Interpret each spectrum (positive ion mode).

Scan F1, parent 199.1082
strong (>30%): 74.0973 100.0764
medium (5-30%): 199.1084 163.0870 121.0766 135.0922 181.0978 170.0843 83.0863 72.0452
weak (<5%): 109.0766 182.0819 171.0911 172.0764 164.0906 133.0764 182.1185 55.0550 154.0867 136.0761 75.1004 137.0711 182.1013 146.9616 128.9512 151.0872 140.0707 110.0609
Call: [M+H]+ of C9H14N2O3; best candidate, uncertain: 2-Methyl-3-(2',3',4'-trihydroxybutyl)pyrazine, Cc1nccnc1CC(O)C(O)CO. Confidence 0.53. tR 0.4 min.
Structure candidates for C9H14N2O3 [M+H]+, most likely first: 53% 2-Methyl-3-(2',3',4'-trihydroxybutyl)pyrazine, Cc1nccnc1CC(O)C(O)CO; 9% 4-(6-methylpyrazin-2-yl)butane-1,2,3-triol, Cc1cncc(CC(O)C(O)CO)n1; 38% other
Peak assignments: 72.0452 C3H6NO+; 74.0973 C4H12N+; 83.0863 C6H11+; 100.0764 C5H10NO+ loss of C4H5NO2; 109.0766 C6H9N2+ loss of C3H6O3; 121.0766 C7H9N2+ loss of C2H6O3; 135.0922 C8H11N2+ loss of CH2O2 + H2O; 163.0870 C9H11N2O+ loss of 2 H2O; 181.0978 C9H13N2O2+ loss of H2O; 199.1084 C9H15N2O3+ (precursor)

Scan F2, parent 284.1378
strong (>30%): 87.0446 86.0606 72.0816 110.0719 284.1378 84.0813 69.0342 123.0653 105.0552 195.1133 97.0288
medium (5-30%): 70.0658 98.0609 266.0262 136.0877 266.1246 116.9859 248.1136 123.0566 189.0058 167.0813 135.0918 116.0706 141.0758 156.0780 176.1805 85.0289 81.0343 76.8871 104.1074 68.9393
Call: Fragments with one fitting formula: 156.0780 C6H10N3O2+, 136.0877 C7H10N3+, 110.0719 C5H8N3+, 105.0552 C4H9O3+, 104.1074 C5H14NO+, 98.0609 C5H8NO+, 97.0288 C5H5O2+, 87.0446 C4H7O2+, 86.0606 C4H8NO+, 85.0289 C4H5O2+, 84.0813 C5H10N+, 81.0343 C5H5O+, 72.0816 C4H10N+, 70.0658 C4H8N+, 69.0342 C4H5O+. tR 0.7 min.

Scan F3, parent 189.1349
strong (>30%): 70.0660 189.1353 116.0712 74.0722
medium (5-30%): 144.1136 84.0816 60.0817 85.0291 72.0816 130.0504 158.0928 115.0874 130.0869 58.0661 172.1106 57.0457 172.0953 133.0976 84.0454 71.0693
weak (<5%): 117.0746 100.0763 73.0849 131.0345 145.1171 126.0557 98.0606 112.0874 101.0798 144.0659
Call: Likely Targinine, CNC(=N)NCCCC(N)C(=O)O (C7H16N4O2, [M+H]+). Confidence 0.77. tR 0.7 min.
Structure candidates for C7H16N4O2 [M+H]+, most likely first: 77% Targinine, CNC(=N)NCCCC(N)C(=O)O; 23% other
Peak assignments: 57.0457 C2H5N2+; 58.0661 C3H8N+; 60.0817 C3H10N+; 70.0660 C4H8N+; 72.0816 C4H10N+; 84.0454 C4H6NO+; 84.0816 C5H10N+; 85.0291 C4H5O2+; 115.0874 C5H11N2O+ loss of C2H6N2O; 116.0712 C5H10NO2+ loss of C2H7N3; 130.0869 C6H12NO2+ loss of CH5N3; 133.0976 C5H13N2O2+ loss of C2H4N2; 144.1136 C6H14N3O+ loss of CH3NO; 158.0928 C6H12N3O2+ loss of CH5N; 189.1353 C7H17N4O2+ (precursor)

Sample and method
Species: Cyrtopodium glutiniferum
MS platform: Q Exactive Plus
Preparation in this study: Orchid extracts analysed on a Q Exactive Plus mass spectrometer.
Dataset: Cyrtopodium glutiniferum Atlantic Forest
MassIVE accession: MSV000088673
